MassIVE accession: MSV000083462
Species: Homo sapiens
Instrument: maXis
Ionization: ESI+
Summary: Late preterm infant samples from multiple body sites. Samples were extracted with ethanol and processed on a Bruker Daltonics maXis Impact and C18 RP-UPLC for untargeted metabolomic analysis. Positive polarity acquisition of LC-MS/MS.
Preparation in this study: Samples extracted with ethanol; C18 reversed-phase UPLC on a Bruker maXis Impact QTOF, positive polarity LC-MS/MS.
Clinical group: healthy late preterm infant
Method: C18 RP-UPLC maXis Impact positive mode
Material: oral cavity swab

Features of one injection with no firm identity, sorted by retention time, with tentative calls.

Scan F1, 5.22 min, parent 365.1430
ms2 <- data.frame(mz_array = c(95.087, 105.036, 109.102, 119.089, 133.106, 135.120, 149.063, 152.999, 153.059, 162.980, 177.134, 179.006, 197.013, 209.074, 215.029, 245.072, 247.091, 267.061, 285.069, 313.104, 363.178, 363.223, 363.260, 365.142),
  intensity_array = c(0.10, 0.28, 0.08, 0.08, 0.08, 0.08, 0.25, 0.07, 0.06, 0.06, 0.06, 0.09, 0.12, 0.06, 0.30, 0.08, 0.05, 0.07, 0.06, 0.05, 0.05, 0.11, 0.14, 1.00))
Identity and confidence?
Ion formula probably C20H23ClN2NaO+. This ion alone may not settle the call.

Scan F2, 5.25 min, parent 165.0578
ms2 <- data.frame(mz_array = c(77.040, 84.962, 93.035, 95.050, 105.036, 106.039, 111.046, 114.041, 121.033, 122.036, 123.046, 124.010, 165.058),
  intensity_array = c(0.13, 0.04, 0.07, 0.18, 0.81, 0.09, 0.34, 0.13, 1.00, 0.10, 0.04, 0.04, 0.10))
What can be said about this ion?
Precursor loses C2H4O2 to 105.036. Candidate ion formulas, none certain: C6H13O3S+ 0.64. If right, neutral C6H12O3S, [M+H]+. Assuming C6H13O3S+: peaks explained: 123.046 C4H11O2S+, 121.033 C4H9O2S+, 111.046 C6H7O2+, 105.036 C4H9OS+, 95.050 C6H7O+. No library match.

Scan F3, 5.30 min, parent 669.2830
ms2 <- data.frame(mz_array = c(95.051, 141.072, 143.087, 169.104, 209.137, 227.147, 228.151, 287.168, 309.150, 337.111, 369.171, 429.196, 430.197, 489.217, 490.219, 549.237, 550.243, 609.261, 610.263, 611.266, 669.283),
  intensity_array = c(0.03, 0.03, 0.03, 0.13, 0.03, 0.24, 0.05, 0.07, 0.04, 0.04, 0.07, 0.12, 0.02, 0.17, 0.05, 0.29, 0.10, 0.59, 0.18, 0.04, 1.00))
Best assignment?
Precursor loses C2H4O2 to 609.261, C6H12O6 to 489.217. Formula: undetermined. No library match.

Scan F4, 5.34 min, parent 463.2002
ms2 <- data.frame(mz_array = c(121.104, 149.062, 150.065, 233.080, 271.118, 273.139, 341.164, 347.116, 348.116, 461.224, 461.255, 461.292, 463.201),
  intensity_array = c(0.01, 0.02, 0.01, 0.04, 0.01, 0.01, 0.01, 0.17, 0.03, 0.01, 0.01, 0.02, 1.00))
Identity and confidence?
Ion formula probably C22H32NaO9+. A better scan would help confirm this.

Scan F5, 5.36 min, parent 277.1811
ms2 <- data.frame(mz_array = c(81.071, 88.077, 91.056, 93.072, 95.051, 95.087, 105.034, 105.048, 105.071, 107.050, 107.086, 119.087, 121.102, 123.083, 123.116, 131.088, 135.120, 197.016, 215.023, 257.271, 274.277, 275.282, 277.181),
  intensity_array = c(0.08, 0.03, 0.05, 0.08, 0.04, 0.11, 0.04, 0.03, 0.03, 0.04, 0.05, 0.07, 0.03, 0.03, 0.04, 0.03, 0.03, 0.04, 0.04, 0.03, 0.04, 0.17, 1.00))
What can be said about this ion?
Composition C17H25O3+; not identified further. A better scan would help confirm this.
Assigned peaks: 81.071 C6H9+; 91.056 C7H7+; 93.072 C7H9+; 95.051 C6H7O+; 95.087 C7H11+; 105.034 C7H5O+; 105.071 C8H9+; 107.050 C7H7O+; 107.086 C8H11+; 119.087 C9H11+; 121.102 C9H13+; 123.116 C9H15+; 277.181 C17H25O3+ (precursor)

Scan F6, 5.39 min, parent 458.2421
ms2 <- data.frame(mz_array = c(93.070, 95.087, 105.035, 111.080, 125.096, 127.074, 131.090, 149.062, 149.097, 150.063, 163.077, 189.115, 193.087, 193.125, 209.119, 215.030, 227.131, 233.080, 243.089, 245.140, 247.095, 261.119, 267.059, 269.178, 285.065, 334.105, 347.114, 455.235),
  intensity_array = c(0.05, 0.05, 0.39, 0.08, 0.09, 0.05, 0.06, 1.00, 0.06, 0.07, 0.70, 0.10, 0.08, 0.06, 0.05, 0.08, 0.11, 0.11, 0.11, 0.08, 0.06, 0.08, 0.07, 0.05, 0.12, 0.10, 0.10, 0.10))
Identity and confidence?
Likely formula C22H32O9 ([M+NH4]+, ion C22H36NO9+). A better scan would help confirm this.
Assigned peaks: 93.070 C7H9+; 95.087 C7H11+; 105.035 C7H5O+; 111.080 C7H11O+; 125.096 C8H13O+; 127.074 C7H11O2+; 149.097 C10H13O+; 163.077 C10H11O2+; 193.087 C11H13O3+; 193.125 C12H17O2+; 209.119 C12H17O3+; 233.080 C13H13O4+; 245.140 C12H21O5+; 247.095 C14H15O4+; 269.178 C15H25O4+

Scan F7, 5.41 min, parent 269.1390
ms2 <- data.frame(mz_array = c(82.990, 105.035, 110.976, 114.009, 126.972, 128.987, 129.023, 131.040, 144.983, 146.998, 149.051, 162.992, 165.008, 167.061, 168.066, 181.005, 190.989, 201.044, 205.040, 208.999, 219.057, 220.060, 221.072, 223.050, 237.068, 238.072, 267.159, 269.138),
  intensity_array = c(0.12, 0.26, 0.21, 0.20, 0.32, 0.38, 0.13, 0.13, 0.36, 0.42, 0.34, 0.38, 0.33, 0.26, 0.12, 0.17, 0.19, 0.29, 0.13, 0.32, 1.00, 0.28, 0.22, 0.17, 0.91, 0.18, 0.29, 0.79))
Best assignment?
Probably not a sample metabolite as such: calcium adduct ion, CaC8H25N2O5+.

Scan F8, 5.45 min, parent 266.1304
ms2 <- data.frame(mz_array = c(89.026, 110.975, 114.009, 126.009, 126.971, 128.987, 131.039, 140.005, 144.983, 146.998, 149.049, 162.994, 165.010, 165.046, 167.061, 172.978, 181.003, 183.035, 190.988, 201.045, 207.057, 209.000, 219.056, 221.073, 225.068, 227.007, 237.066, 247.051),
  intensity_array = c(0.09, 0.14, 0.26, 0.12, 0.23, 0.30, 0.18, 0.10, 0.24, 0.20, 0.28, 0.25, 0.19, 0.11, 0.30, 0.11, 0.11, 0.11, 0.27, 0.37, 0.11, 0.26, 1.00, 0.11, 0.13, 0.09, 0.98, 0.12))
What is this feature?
Precursor loses C2H7N to 221.073, C3H9N to 207.057. Formula: undetermined. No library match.

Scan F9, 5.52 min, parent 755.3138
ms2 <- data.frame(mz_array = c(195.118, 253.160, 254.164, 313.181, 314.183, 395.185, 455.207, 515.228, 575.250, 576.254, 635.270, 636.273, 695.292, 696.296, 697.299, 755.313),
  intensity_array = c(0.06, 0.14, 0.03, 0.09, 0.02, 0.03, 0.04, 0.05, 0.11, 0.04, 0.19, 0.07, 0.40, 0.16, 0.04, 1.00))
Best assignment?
Precursor loses C2H4O2 to 695.292, C6H12O6 to 575.250. Formula: undetermined. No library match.

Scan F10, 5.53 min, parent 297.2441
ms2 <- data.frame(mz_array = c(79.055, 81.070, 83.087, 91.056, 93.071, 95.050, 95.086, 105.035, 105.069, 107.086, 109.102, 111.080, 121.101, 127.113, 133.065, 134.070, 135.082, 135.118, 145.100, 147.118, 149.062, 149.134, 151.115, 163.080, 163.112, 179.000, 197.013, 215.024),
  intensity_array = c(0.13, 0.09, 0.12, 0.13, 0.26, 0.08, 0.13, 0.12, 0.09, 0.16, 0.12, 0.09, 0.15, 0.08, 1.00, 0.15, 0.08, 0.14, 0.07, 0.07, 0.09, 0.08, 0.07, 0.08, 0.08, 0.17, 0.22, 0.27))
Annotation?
Ion formula probably C18H33O3+.
Assigned peaks: 79.055 C6H7+; 81.070 C6H9+; 83.087 C6H11+; 91.056 C7H7+; 93.071 C7H9+; 95.050 C6H7O+; 95.086 C7H11+; 105.035 C7H5O+; 105.069 C8H9+; 107.086 C8H11+; 109.102 C8H13+; 111.080 C7H11O+; 121.101 C9H13+; 127.113 C8H15O+; 133.065 C9H9O+; 135.082 C9H11O+; 135.118 C10H15+; 145.100 C11H13+; 147.118 C11H15+; 149.134 C11H17+; 163.112 C11H15O+

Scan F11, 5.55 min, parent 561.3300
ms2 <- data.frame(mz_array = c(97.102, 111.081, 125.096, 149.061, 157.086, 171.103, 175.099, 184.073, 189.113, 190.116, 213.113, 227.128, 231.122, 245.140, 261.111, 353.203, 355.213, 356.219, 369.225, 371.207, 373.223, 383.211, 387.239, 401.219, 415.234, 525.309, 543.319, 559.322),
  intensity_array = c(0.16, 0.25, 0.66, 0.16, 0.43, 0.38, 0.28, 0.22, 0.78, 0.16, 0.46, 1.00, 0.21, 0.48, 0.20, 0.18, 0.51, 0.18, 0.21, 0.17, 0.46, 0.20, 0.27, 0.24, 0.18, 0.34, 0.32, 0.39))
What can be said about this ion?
Ion formula probably C28H49O11+.
Assigned peaks: 97.102 C7H13+; 111.081 C7H11O+; 125.096 C8H13O+; 149.061 C9H9O2+; 157.086 C8H13O3+; 171.103 C9H15O3+; 189.113 C9H17O4+; 213.113 C11H17O4+; 227.128 C12H19O4+; 231.122 C11H19O5+; 245.140 C12H21O5+; 261.111 C15H17O4+; 355.213 C19H31O6+; 369.225 C20H33O6+; 371.207 C19H31O7+; 373.223 C19H33O7+; 383.211 C20H31O7+; 387.239 C20H35O7+; 401.219 C20H33O8+; 415.234 C21H35O8+; 525.309 C28H45O9+; 543.319 C28H47O10+

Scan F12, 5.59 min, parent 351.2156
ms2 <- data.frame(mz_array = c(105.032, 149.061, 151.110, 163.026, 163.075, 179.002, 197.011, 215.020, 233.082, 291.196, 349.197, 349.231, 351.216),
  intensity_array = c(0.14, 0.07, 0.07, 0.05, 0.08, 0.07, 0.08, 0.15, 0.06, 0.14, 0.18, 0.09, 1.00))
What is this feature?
Composition C20H31O5+; not identified further. A better scan would help confirm this.

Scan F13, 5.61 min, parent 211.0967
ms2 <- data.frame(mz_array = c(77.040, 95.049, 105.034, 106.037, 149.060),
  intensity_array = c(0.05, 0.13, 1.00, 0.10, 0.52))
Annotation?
Likely 2-(2-Hydroxyethoxy)ethyl benzoate, O=C(OCCOCCO)c1ccccc1 (C11H14O4, [M+H]+). Class: Benzene and substituted derivatives.
Ranked candidates for C11H14O4 [M+H]+: 2-(2-Hydroxyethoxy)ethyl benzoate, O=C(OCCOCCO)c1ccccc1, p=75%; not listed, p=25%
Assigned peaks: 77.040 C6H5+ phenyl; 95.049 C6H7O+; 105.034 C7H5O+ benzoyl; 149.060 C9H9O2+ (*CCOC(=O)c1ccccc1)

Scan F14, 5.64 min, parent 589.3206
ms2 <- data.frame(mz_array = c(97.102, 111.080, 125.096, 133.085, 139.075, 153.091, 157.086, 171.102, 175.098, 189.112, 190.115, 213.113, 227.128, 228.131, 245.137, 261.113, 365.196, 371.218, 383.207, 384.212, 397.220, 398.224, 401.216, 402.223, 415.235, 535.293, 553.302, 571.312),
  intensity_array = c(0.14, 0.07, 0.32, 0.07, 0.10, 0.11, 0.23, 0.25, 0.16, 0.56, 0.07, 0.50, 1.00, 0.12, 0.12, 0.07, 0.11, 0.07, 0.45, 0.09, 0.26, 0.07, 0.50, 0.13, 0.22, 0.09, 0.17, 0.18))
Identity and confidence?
Ion formula probably C29H49O12+.
Assigned peaks: 97.102 C7H13+; 111.080 C7H11O+; 125.096 C8H13O+; 133.085 C6H13O3+; 139.075 C8H11O2+; 153.091 C9H13O2+; 157.086 C8H13O3+; 171.102 C9H15O3+; 175.098 C8H15O4+; 189.112 C9H17O4+; 213.113 C11H17O4+; 227.128 C12H19O4+; 245.137 C12H21O5+; 261.113 C15H17O4+; 365.196 C20H29O6+; 383.207 C20H31O7+; 397.220 C21H33O7+; 401.216 C20H33O8+; 415.235 C21H35O8+; 535.293 C29H43O9+; 553.302 C29H45O10+; 571.312 C29H47O11+

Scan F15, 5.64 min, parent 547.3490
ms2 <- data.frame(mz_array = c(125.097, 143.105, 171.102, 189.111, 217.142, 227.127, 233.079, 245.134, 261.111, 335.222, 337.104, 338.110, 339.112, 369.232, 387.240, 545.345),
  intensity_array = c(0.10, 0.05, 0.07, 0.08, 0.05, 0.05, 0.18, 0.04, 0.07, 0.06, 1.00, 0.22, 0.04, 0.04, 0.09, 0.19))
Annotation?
Ion formula probably C28H51O10+. A better scan would help confirm this. Much of the strong signal is not assigned to this ion.

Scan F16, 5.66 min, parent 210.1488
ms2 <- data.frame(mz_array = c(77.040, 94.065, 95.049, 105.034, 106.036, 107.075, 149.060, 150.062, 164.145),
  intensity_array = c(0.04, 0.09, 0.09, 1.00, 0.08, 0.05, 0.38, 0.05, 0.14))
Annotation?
Ion formula probably C12H20NO2+.
Assigned peaks: 77.040 C6H5+; 94.065 C6H8N+; 95.049 C6H7O+; 105.034 C7H5O+; 164.145 C11H18N+

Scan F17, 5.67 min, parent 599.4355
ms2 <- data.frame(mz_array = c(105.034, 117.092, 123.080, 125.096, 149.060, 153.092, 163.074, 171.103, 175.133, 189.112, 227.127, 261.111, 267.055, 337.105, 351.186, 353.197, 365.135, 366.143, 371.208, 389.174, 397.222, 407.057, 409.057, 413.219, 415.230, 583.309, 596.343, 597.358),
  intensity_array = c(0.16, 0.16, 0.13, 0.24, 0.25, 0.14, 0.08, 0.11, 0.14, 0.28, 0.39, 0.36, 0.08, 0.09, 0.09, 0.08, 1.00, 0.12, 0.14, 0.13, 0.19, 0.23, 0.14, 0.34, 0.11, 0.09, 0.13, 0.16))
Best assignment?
Ion formula probably C30H63O11+. A better scan would help confirm this. Much of the strong signal is not assigned to this ion.

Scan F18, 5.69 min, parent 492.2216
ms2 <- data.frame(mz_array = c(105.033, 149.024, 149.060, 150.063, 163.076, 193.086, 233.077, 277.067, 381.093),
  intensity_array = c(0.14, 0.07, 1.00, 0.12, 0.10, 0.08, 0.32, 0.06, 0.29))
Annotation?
Likely formula C25H30O9 ([M+NH4]+, ion C25H34NO9+). This ion alone may not settle the call.
Assigned peaks: 105.033 C7H5O+; 149.024 C8H5O3+; 149.060 C9H9O2+; 163.076 C10H11O2+; 193.086 C11H13O3+

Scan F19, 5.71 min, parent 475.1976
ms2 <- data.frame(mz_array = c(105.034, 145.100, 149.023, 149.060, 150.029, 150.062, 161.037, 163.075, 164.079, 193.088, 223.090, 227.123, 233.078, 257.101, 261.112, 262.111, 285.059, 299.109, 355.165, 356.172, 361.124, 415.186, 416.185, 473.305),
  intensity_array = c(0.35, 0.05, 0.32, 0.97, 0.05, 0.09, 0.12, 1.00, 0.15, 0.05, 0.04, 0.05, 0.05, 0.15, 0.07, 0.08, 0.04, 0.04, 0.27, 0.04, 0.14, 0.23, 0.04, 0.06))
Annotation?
Likely formula C25H30O9 ([M+H]+, ion C25H31O9+). This ion alone may not settle the call.
Assigned peaks: 105.034 C7H5O+; 145.100 C11H13+; 149.023 C8H5O3+; 149.060 C9H9O2+; 163.075 C10H11O2+; 193.088 C11H13O3+; 257.101 C12H17O6+; 261.112 C15H17O4+; 285.059 C12H13O8+
